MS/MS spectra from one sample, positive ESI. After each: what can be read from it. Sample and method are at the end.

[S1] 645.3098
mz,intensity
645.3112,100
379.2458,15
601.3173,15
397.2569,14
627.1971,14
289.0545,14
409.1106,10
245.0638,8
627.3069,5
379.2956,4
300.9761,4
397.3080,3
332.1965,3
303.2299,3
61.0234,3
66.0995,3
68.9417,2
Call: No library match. Tentative formulas, best first: C34H44F3N4O3S+ (74% of fragment height). Observed at 345 s. Energy setting: 40.

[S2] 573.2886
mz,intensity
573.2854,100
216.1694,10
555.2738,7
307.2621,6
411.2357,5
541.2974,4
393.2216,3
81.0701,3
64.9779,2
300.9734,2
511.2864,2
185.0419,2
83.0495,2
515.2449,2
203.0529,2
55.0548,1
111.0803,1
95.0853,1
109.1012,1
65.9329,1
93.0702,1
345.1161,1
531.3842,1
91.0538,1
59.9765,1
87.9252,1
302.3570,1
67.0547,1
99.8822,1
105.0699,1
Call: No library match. No formula scored well. Mass differences fit C6H10O5 to 411.2357. Fragments with one fitting formula: 109.1012 C8H13+, 105.0699 C8H9+, 95.0853 C7H11+, 93.0702 C7H9+, 91.0538 C7H7+, 83.0495 C5H7O+, 81.0701 C6H9+, 67.0547 C5H7+, 55.0548 C4H7+. Observed at 348 s. Energy setting: 40.

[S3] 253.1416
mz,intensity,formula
253.1415,100,precursor
235.1317,13,C12H20NaO3+
217.1225,12,
221.1154,8,C11H18NaO3+
121.0651,7,C8H9O+
95.0859,6,C7H11+
81.0705,6,C6H9+
93.0704,6,C7H9+
105.0702,5,C8H9+
193.1230,4,C12H17O2+
119.0858,4,C9H11+
175.1121,4,C12H15O+
134.0713,4,
123.0802,4,C8H11O+
189.1283,4,
90.9770,4,
67.0548,4,C5H7+
139.0752,4,C8H11O2+
91.0546,3,C7H7+
135.0806,3,C9H11O+
84.9601,3,
107.0857,3,C8H11+
69.0704,3,C5H9+
133.1012,3,C10H13+
147.1172,3,C11H15+
55.0549,3,C4H7+
79.0547,3,C6H7+
199.1128,3,
97.0651,3,C6H9O+
85.0654,3,C5H9O+
109.0650,3,C7H9O+
161.0960,2,C11H13O+
171.1167,2,
235.0950,2,
109.1014,2,C8H13+
121.1009,2,C9H13+
Call: Ion C12H22NaO4+, likely [M+Na]+ of C12H22O4; structure open. This scan alone may not settle the call. Observed at 345 s. Energy setting: 40.

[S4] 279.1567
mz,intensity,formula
279.1571,100,precursor
247.1304,20,C13H20NaO3+
149.0234,12,
84.9602,11,
81.0703,4,C6H9+
265.0388,4,
251.1066,3,
95.0858,3,C7H11+
57.0707,2,C4H9+
109.1013,2,C8H13+
95.0497,2,C6H7O+
261.1106,2,
105.0700,2,C8H9+
219.0581,2,
232.9262,2,
69.0706,2,C5H9+
248.1318,2,
67.0550,2,C5H7+
93.0700,2,C7H9+
56.9656,2,
261.1461,2,C14H22NaO3+
107.0859,2,C8H11+
167.0861,1,
117.0706,1,C9H9+
121.1014,1,C9H13+
86.0969,1,
251.0694,1,
201.0482,1,
79.0547,1,C6H7+
80.9483,1,
219.0807,1,
111.0806,1,C7H11O+
131.0851,1,C10H11+
55.0551,1,C4H7+
264.0771,1,
120.0811,1,
Call: Ion formula probably C14H24NaO4+. Observed at 347 s. Energy setting: 40.

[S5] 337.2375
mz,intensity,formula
337.2379,100,precursor
81.0705,82,C6H9+
95.0497,66,C6H7O+
64.9780,62,
319.2259,58,C20H31O3+
305.1369,55,
95.0861,54,C7H11+
109.1014,50,C8H13+
93.0703,43,C7H9+
109.0651,40,C7H9O+
119.0855,35,C9H11+
67.0550,34,C5H7+
107.0859,33,C8H11+
123.1168,32,C9H15+
301.2165,31,C20H29O2+
121.1011,31,C9H13+
55.0550,29,C4H7+
105.0700,28,C8H9+
300.9597,27,
69.0705,27,C5H9+
111.0805,26,C7H11O+
133.1012,25,C10H13+
137.0960,24,C9H13O+
319.1516,23,
83.0496,23,C5H7O+
145.1007,23,C11H13+
218.8693,22,
305.0795,22,
320.2589,21,
135.1168,20,C10H15+
84.9600,19,
79.0547,19,C6H7+
91.0546,19,C7H7+
290.0572,19,
277.0842,19,
149.0962,18,C10H13O+
Call: Ion C20H33O4+, likely [M+H]+ of C20H32O4; structure open. The spectrum may be mixed. Observed at 346 s. Energy setting: 40.

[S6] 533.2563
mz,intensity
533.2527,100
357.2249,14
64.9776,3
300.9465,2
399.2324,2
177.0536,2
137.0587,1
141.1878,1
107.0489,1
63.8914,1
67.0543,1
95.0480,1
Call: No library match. No formula scored well. Mass differences fit C6H8O6 to 357.2249. Fragments with one fitting formula: 67.0543 C5H7+. Observed at 348 s. Energy setting: 40.

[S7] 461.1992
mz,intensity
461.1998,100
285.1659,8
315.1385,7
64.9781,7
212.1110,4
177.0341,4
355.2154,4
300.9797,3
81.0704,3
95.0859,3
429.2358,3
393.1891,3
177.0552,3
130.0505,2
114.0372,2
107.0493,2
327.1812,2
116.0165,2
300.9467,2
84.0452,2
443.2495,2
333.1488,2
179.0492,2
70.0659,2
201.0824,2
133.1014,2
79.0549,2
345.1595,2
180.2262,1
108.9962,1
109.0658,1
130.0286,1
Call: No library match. No formula scored well. Fragments with one fitting formula: 133.1014 C10H13+, 130.0505 C5H8NO3+, 109.0658 C7H9O+, 95.0859 C7H11+, 84.0452 C4H6NO+, 81.0704 C6H9+, 79.0549 C6H7+, 70.0659 C4H8N+. Observed at 346 s. Energy setting: 40.

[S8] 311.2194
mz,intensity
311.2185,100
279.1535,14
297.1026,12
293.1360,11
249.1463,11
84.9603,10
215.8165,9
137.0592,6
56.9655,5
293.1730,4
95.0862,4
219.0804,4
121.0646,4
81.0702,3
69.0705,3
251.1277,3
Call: Ion formula probably C16H32NaO4+. Possibly formed in the source. The spectrum may be mixed. Observed at 347 s. Energy setting: 40.

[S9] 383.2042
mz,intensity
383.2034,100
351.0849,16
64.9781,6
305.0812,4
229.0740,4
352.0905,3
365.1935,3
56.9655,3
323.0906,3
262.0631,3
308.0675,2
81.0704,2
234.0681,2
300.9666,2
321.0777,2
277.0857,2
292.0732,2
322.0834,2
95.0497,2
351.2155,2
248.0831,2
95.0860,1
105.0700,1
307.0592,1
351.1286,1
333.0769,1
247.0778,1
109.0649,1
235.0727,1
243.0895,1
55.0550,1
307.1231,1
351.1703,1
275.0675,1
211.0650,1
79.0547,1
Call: Ion formula probably C18H32NaO7+. Another ion of the same compound would help confirm this. The spectrum may be mixed. Observed at 348 s. Energy setting: 40.

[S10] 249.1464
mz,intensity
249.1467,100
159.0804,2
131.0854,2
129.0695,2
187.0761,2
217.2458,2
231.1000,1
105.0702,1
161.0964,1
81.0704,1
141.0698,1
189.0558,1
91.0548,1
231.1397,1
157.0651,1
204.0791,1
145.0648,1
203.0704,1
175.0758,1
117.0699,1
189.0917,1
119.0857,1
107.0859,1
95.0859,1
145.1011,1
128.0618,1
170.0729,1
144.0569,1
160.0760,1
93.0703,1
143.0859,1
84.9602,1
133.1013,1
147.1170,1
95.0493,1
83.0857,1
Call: Composition C13H22NaO3+; not identified further. Another ion of the same compound would help confirm this. Observed at 346 s. Energy setting: 40.

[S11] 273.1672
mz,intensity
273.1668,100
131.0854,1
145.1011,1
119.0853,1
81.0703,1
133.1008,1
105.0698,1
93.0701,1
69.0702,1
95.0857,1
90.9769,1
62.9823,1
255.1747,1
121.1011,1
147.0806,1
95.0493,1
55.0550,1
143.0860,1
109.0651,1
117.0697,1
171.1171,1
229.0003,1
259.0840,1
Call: Ion formula probably C18H23O2+. The selected precursor is its M+2 isotope peak. Observed at 347 s. Energy setting: 40.

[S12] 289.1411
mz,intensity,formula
289.1404,100,precursor
90.9771,10,
81.0705,9,C6H9+
95.0859,7,C7H11+
220.9348,7,
93.0704,7,C7H9+
271.1297,7,
272.2006,6,
123.1168,5,C9H15+
235.1330,4,C14H19O3+
107.0859,4,C8H11+
69.0706,4,C5H9+
105.0703,4,C8H9+
109.1014,4,C8H13+
217.1225,4,C14H17O2+
133.1012,4,C10H13+
119.0856,4,C9H11+
55.0550,3,C4H7+
95.0496,3,C6H7O+
147.1167,3,C11H15+
67.0547,3,C5H7+
121.0643,3,C8H9O+
121.1011,3,C9H13+
57.0704,3,C4H9+
253.1431,3,C14H21O4+
171.1380,3,C10H19O2+
135.0802,2,C9H11O+
257.0654,2,
177.0549,2,C10H9O3+
79.0547,2,C6H7+
91.0544,2,C7H7+
161.1328,2,C12H17+
159.1168,2,C12H15+
199.1146,2,
137.0592,2,C8H9O2+
131.0853,2,C10H11+
Call: Ion C15H22NaO4+, likely [M+Na]+ of C15H22O4; structure open. The spectrum may be mixed. Observed at 346 s. Energy setting: 40.

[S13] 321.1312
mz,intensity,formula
321.1297,100,precursor
109.0651,12,C7H9O+
289.1408,11,
81.0705,9,C6H9+
303.2307,7,
95.0860,7,C7H11+
95.0495,6,C6H7O+
123.1174,6,C9H15+
121.1014,5,C9H13+
93.0704,5,C7H9+
111.0806,5,C7H11O+
83.0498,4,C5H7O+
303.1568,4,
109.1016,4,C8H13+
55.0550,4,C4H7+
107.0859,4,C8H11+
69.0706,4,C5H9+
135.1169,3,C10H15+
119.0857,3,C9H11+
105.0698,3,C8H9+
133.1011,3,C10H13+
67.0548,3,C5H7+
85.0654,3,C5H9O+
177.0549,3,C10H9O3+
137.0960,2,C9H13O+
145.1008,2,C11H13+
151.1124,2,C10H15O+
79.0547,2,C6H7+
97.0650,2,C6H9O+
135.0805,2,C9H11O+
91.0550,2,C7H7+
137.1321,2,C10H17+
146.0596,2,
121.0649,2,C8H9O+
139.1121,2,C9H15O+
71.0498,2,C4H7O+
Call: Ion C15H22NaO6+, likely [M+Na]+ of C15H22O6; structure open. The spectrum may be mixed. Observed at 346 s. Energy setting: 40.

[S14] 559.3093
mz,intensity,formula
559.3084,100,precursor
497.3084,5,C25H46NaO8+
397.2565,5,C20H38NaO6+
379.2465,4,C20H36NaO5+
214.0390,3,
541.2986,2,C26H46NaO10+
185.0421,2,C6H10NaO5+
415.2668,1,C20H40NaO7+
499.2903,1,
214.0653,1,
203.0526,1,C6H12NaO6+
327.2137,1,C16H32NaO5+
457.2780,1,C22H42NaO8+
300.9453,1,
361.2354,1,C20H34NaO4+
Call: Ion formula probably C26H48NaO11+. Observed at 346 s. Energy setting: 40.

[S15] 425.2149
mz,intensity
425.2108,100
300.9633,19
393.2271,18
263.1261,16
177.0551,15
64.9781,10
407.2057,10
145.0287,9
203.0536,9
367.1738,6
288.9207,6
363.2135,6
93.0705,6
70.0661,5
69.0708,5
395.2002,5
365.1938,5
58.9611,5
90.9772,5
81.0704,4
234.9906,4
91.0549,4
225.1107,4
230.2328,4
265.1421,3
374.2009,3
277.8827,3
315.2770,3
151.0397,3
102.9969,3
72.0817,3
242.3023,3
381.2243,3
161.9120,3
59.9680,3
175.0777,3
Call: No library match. No formula scored well. Mass differences fit H2O to 407.2057. Fragments with one fitting formula: 93.0705 C7H9+, 91.0549 C7H7+, 81.0704 C6H9+, 72.0817 C4H10N+, 70.0661 C4H8N+, 69.0708 C5H9+. The spectrum may be mixed. Observed at 345 s. Energy setting: 40.

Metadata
Organism or sample type: Triticum aestivum
Mass spectrometer: Thermo Q Exactive HF-X Orbitrap
Material: grain
Extract: 80% methanol
Strain: Zhengmai 7698
Method: positive polarity, C18
Sample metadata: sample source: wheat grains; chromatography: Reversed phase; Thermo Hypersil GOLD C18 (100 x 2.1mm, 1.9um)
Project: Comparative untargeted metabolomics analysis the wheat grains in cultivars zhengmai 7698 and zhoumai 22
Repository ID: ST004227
